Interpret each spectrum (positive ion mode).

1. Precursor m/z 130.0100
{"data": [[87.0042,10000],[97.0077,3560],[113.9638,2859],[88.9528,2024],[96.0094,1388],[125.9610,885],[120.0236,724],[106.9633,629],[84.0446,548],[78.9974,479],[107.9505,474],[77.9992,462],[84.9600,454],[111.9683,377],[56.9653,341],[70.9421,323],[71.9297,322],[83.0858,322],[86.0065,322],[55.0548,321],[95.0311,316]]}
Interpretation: Neutral losses: HNCO to 87.0042. Retention 1.2 min.

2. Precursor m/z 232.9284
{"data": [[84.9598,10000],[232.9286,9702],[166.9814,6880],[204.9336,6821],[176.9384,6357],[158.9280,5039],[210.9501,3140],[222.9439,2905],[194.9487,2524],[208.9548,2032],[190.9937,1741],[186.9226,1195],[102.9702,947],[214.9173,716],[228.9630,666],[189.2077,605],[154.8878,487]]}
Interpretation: Likely inorganic or metal-containing ion. Estimated probability 0.80. Retention 1.2 min.

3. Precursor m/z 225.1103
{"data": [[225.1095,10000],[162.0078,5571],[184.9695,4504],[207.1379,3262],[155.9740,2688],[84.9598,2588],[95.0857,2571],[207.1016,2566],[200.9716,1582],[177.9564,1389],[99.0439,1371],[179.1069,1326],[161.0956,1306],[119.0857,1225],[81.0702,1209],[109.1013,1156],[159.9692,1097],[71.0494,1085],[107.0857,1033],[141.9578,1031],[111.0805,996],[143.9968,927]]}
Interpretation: Ion C10H18NaO4+, likely [M+Na]+ of C10H18O4; structure open. Retention 1.3 min.

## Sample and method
Species: Homo sapiens
Acquired on: Q Exactive
Run details: material: standard mix of compounds; run type: standard; method: C18 positive ESI, Q Exactive
Study: Amerindians UrbanizationGradient
Keywords: feces, urine, skin, urban
